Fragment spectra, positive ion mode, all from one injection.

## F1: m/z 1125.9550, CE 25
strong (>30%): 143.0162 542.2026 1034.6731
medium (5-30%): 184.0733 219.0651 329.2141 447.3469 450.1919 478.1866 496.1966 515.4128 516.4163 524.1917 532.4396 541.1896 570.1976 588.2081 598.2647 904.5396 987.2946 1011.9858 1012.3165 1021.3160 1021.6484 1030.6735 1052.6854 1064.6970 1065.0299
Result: Formula: undetermined. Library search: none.

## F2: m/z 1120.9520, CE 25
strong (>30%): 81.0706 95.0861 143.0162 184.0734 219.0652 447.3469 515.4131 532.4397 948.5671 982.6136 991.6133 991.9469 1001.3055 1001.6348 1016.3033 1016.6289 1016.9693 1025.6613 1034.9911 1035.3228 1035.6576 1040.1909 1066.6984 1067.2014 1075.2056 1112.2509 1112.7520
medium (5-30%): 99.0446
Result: Small ions: 99.0446 C5H7O2+, 95.0861 C7H11+, 81.0706 C6H9+. Formula: undetermined. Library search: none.

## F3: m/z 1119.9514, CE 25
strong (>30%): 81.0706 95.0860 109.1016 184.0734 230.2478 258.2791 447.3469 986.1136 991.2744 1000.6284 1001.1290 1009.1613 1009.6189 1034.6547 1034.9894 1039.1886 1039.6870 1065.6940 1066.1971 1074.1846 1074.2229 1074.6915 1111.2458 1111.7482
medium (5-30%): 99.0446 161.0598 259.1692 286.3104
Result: Small ions: 109.1016 C8H13+, 99.0446 C5H7O2+, 95.0860 C7H11+, 81.0706 C6H9+. Formula: undetermined. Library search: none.

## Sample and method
Source: Mus musculus
Instrument: Thermo Q Exactive Plus Orbitrap
Study design: Mice were orally gavaged weekly for 12 weeks with 50 nm nanoplastic or 500 nm microplastic polystyrene particles, or PBS as control. Liver lipidomics was used to assess changes in hepatic lipid metabolism after particle ingestion.
Material: liver
Dose: 100 mg/kg body weight weekly
Time: 12 weeks
Treatment: 50 nm polystyrene nanoplastic
This injection: condition: 50 nm
Data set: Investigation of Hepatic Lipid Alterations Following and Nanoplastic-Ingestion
